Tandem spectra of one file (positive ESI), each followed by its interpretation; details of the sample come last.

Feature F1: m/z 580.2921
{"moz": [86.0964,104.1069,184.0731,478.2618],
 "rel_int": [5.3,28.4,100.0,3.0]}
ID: Fragments with one fitting formula: 104.1069 C5H14NO+, 86.0964 C5H12N+. Possible markers: 104.1069 (choline). The spectrum may be mixed. Observed at 6.2 min. Energy setting: 27.5.

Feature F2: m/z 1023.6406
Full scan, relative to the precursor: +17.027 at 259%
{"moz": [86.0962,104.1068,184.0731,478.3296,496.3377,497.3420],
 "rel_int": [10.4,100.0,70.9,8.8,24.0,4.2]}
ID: Fragments with one fitting formula: 104.1068 C5H14NO+, 86.0962 C5H12N+. Possible markers: 104.1068 (choline). Observed at 6.2 min. Energy setting: 27.5.

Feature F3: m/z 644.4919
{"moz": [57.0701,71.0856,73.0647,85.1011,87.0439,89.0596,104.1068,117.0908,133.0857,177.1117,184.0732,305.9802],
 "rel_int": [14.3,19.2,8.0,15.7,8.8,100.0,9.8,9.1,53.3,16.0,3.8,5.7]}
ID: [M+NH4]+ of C32H66O11; a weak lead is CCCCCCCCCCCCOCCOCCOCCOCCOCCOCCOCCOCCOCCOCCO or something close to it. Likely class: Organooxygen compounds. Observed at 6.2 min. Energy setting: 27.5.
Peak formulas, by exact mass: 57.0701 = C4H9+; 71.0856 = C5H11+; 73.0647 = C4H9O+; 85.1011 = C6H13+; 87.0439 = C4H7O2+; 89.0596 = C4H9O2+; 117.0908 = C6H13O2+; 133.0857 = C6H13O3+; 177.1117 = C8H17O4+
Chance of each structure for C32H66O11 [M+NH4]+: CCCCCCCCCCCCOCCOCCOCCOCCOCCOCCOCCOCCOCCOCCO (0.52); something else (0.48)

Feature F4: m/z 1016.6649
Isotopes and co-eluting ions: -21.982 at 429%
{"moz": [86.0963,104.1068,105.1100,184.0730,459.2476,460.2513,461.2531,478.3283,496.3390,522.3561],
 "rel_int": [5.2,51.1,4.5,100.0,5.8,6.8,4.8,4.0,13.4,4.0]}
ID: Fragments with one fitting formula: 104.1068 C5H14NO+, 86.0963 C5H12N+. Possible markers: 104.1068 (choline). Observed at 6.2 min. Energy setting: 27.5.

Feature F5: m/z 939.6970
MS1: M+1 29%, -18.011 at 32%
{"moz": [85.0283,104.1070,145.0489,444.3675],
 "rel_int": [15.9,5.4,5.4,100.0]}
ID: Fragments with one fitting formula: 104.1070 C5H14NO+, 85.0283 C4H5O2+. Observed at 6.2 min. Energy setting: 27.5.

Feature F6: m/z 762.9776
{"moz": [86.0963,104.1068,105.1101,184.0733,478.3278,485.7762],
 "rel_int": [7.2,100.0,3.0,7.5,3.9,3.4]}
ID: Fragments with one fitting formula: 104.1068 C5H14NO+, 86.0963 C5H12N+. Possible markers: 104.1068 (choline). Observed at 6.2 min. Energy setting: 27.5.

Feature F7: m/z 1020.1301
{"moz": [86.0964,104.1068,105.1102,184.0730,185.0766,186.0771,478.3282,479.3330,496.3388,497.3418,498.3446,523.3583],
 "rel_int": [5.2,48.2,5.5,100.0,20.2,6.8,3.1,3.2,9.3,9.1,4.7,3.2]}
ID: Fragments with one fitting formula: 104.1068 C5H14NO+, 86.0964 C5H12N+. Possible markers: 104.1068 (choline). The spectrum may be mixed. Observed at 6.2 min. Energy setting: 27.5.

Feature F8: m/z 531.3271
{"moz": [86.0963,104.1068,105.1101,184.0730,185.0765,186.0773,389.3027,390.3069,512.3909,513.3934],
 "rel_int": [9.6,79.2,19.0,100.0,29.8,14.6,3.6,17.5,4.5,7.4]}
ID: Best ion formula, uncertain: C27H49NO7P+. What was isolated is the M+1 isotope of that ion. Observed at 6.2 min. Energy setting: 27.5.

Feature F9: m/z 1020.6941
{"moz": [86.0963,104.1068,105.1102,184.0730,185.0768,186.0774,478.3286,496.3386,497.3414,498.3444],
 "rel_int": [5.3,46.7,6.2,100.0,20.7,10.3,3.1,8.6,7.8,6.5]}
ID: Fragments with one fitting formula: 104.1068 C5H14NO+, 86.0963 C5H12N+. Possible markers: 104.1068 (choline). Observed at 6.2 min. Energy setting: 27.5.

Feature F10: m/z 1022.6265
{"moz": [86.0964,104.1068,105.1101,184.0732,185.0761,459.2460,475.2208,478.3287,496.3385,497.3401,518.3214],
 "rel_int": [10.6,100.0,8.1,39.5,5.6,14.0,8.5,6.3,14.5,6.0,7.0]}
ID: Fragments with one fitting formula: 104.1068 C5H14NO+, 86.0964 C5H12N+. Possible markers: 104.1068 (choline). Observed at 6.2 min. Energy setting: 27.5.

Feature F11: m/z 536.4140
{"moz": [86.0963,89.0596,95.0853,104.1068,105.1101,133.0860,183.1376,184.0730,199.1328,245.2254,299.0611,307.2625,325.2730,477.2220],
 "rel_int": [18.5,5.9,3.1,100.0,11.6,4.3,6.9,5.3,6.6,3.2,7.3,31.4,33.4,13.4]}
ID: Fragments with one fitting formula: 104.1068 C5H14NO+, 89.0596 C4H9O2+, 86.0963 C5H12N+. Possible markers: 104.1068 (choline). Ranked ion formulas (unconfirmed): C28H58NO8+ (62% of fragment height). The spectrum may be mixed. Observed at 6.2 min. Energy setting: 27.5.

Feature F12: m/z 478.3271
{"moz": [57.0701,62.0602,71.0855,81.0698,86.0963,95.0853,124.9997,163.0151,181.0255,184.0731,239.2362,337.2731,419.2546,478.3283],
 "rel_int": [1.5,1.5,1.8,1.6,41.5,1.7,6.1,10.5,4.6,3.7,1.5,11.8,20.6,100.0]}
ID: Likely the lipid LPC 16:0 (C24H50NO7P, [M+H-H2O]+). Observed at 6.2 min. Energy setting: 27.5.
Peak formulas, by exact mass: 71.0855 = C5H11+; 86.0963 = C5H12N+; 95.0853 = C7H11+; 124.9997 = C2H6O4P+; 163.0151 = C5H8O4P+; 181.0255 = C5H10O5P+; 337.2731 = C21H37O3+; 419.2546 = C21H40O6P+ loss of C3H9N; 478.3283 = precursor

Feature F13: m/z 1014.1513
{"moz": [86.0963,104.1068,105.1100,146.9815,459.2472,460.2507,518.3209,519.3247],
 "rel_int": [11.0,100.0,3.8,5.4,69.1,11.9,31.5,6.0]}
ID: Fragments with one fitting formula: 104.1068 C5H14NO+, 86.0963 C5H12N+. Possible markers: 104.1068 (choline). The spectrum may be mixed. Observed at 6.2 min. Energy setting: 27.5.

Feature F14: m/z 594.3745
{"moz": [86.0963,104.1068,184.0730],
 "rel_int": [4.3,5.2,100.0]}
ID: Tentatively the lipid PC 21:1;O (C29H56NO9P, [M+H]+). Observed at 6.2 min. Energy setting: 27.5.
Peak formulas, by exact mass: 86.0963 = C5H12N+; 104.1068 = C5H14NO+

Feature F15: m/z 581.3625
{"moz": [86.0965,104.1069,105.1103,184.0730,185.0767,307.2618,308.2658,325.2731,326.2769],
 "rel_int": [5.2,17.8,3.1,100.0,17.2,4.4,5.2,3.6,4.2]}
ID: Tentatively the lipid PC 20:1;O (C28H54NO9P, [M+H]+). What was isolated is the M+1 isotope of that ion. Observed at 6.2 min. Energy setting: 27.5.

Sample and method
MS platform: Thermo Q Exactive Orbitrap
Sample metadata: method: positive mode; run type: pooled QC; chromatography: Reversed phase; Imtakt Cadenza CD-C18 (150 x 2.1mm, 3um); sample source: Heart; genotype: WT
Title: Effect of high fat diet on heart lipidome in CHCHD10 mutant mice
